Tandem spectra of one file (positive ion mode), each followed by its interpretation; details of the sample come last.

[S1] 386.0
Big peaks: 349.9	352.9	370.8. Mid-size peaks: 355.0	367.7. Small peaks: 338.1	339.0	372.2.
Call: Reads as inorganic or metal-containing ion. (p = 0.65). Retention 1065 s. Energy setting: 35.

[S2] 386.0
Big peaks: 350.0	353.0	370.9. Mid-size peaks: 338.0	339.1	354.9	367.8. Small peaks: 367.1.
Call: Reads as inorganic or metal-containing ion. (p = 0.65). Retention 1025 s. Energy setting: 35.

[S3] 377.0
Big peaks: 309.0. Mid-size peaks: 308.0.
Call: Reads as inorganic or metal-containing ion. This scan alone may not settle the call. (p = 0.78). Retention 1034 s. Energy setting: 35.

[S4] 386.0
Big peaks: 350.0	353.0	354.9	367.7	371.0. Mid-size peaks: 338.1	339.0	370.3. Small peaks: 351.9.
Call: Reads as inorganic or metal-containing ion. This scan alone may not settle the call. (p = 0.78). Retention 1153 s. Energy setting: 35.

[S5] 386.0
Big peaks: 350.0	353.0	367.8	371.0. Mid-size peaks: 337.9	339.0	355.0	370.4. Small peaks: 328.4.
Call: Reads as inorganic or metal-containing ion. This scan alone may not settle the call. (p = 0.78). Retention 1031 s. Energy setting: 35.

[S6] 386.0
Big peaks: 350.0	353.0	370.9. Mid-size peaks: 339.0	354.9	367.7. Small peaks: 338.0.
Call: Reads as inorganic or metal-containing ion. (p = 0.65). Retention 1159 s. Energy setting: 35.

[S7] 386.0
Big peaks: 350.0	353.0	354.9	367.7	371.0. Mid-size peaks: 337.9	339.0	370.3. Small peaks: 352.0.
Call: Reads as inorganic or metal-containing ion. This scan alone may not settle the call. (p = 0.78). Retention 1024 s. Energy setting: 35.

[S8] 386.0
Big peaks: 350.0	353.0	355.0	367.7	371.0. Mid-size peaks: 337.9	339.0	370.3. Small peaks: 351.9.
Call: Reads as inorganic or metal-containing ion. (p = 0.80). Retention 1157 s. Energy setting: 35.

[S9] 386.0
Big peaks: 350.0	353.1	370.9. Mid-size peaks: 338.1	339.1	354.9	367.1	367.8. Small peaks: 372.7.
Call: Reads as inorganic or metal-containing ion. This scan alone may not settle the call. (p = 0.78). Retention 1028 s. Energy setting: 35.

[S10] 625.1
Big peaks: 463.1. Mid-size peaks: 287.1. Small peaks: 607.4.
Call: Best ion formula, uncertain: C27H29O17+. This scan alone may not settle the call. (p = 0.70). Retention 1079 s. Energy setting: 35.
Structure candidates for C27H28O17 [M+H]+, most likely first: Luteolin 4'-glucoside 7-galacturonide, O=C(O)C1OC(Oc2cc(O)c3c(=O)cc(-c4ccc(OC5OC(CO)C(O)C(O)C5O)c(O)c4)oc3c2)C(O)C(O)C1O (0.33); none of these (0.67)

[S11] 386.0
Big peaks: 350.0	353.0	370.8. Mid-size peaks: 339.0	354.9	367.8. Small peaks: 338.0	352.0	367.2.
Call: Reads as inorganic or metal-containing ion. (p = 0.65). Retention 1029 s. Energy setting: 35.

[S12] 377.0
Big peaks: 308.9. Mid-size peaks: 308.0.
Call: Reads as inorganic or metal-containing ion. This scan alone may not settle the call. (p = 0.78). Retention 1028 s. Energy setting: 35.

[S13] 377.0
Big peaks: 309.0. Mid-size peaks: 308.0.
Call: Reads as inorganic or metal-containing ion. (p = 0.65). Retention 1058 s. Energy setting: 35.

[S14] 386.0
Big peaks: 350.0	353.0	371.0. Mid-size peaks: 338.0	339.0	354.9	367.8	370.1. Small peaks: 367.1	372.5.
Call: Reads as inorganic or metal-containing ion. (p = 0.65). Retention 1020 s. Energy setting: 35.

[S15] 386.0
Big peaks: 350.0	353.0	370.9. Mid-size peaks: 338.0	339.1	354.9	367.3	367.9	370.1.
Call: Reads as inorganic or metal-containing ion. (p = 0.65). Retention 1154 s. Energy setting: 35.

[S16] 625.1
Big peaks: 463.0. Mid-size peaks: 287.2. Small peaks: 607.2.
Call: Best ion formula, uncertain: C27H29O17+. This scan alone may not settle the call. (p = 0.70). Retention 1076 s. Energy setting: 35.
Structure candidates for C27H28O17 [M+H]+, most likely first: Luteolin 4'-glucoside 7-galacturonide, O=C(O)C1OC(Oc2cc(O)c3c(=O)cc(-c4ccc(OC5OC(CO)C(O)C(O)C5O)c(O)c4)oc3c2)C(O)C(O)C1O (0.33); none of these (0.67)

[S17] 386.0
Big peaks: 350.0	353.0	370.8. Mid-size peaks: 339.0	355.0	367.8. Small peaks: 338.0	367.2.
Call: Reads as inorganic or metal-containing ion. This scan alone may not settle the call. (p = 0.78). Retention 1151 s. Energy setting: 35.

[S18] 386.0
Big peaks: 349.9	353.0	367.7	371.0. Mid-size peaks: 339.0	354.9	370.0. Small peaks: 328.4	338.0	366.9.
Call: Reads as inorganic or metal-containing ion. (p = 0.65). Retention 1032 s. Energy setting: 35.

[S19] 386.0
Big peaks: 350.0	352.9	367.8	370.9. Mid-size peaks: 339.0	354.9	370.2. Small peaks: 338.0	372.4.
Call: Reads as inorganic or metal-containing ion. (p = 0.80). Retention 1022 s. Energy setting: 35.

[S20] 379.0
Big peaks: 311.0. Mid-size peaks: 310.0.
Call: Reads as inorganic or metal-containing ion. (p = 0.65). Retention 1029 s. Energy setting: 35.

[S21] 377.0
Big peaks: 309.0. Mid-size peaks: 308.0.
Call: Reads as inorganic or metal-containing ion. This scan alone may not settle the call. (p = 0.78). Retention 1026 s. Energy setting: 35.

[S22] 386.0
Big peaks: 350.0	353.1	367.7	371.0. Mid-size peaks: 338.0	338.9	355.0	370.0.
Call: Reads as inorganic or metal-containing ion. (p = 0.65). Retention 1069 s. Energy setting: 35.

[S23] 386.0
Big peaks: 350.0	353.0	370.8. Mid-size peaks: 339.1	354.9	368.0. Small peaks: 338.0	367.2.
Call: Reads as inorganic or metal-containing ion. This scan alone may not settle the call. (p = 0.78). Retention 1070 s. Energy setting: 35.

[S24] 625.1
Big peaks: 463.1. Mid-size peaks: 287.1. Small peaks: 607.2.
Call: Best ion formula, uncertain: C27H29O17+. This scan alone may not settle the call. (p = 0.70). Retention 1081 s. Energy setting: 35.
Structure candidates for C27H28O17 [M+H]+, most likely first: Luteolin 4'-glucoside 7-galacturonide, O=C(O)C1OC(Oc2cc(O)c3c(=O)cc(-c4ccc(OC5OC(CO)C(O)C(O)C5O)c(O)c4)oc3c2)C(O)C(O)C1O (0.33); none of these (0.67)

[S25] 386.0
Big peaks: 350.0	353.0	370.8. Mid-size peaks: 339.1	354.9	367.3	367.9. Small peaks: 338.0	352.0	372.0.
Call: Reads as inorganic or metal-containing ion. This scan alone may not settle the call. (p = 0.78). Retention 1072 s. Energy setting: 35.

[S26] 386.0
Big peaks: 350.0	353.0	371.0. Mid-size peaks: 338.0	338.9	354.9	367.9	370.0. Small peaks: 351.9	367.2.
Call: Reads as inorganic or metal-containing ion. This scan alone may not settle the call. (p = 0.78). Retention 1156 s. Energy setting: 35.

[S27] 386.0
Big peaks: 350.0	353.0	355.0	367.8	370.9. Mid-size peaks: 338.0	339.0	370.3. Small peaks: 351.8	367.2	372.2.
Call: Reads as inorganic or metal-containing ion. (p = 0.65). Retention 1062 s. Energy setting: 35.

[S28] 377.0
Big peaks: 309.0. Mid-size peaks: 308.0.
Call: Reads as inorganic or metal-containing ion. (p = 0.65). Retention 1063 s. Energy setting: 35.

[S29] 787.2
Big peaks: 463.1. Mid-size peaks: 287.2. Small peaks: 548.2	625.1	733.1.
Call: Best ion formula, uncertain: C33H39O22+. (p = 0.57). Retention 1045 s. Energy setting: 35.

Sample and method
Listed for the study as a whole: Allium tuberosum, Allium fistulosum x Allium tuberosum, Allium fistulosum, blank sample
Mass spectrometer: LTQ-FT (Thermo Fisher Scientific)
This injection: organism: Allium fistulosum; tissue: leaf; cultivar: Nissatonegi
Dataset: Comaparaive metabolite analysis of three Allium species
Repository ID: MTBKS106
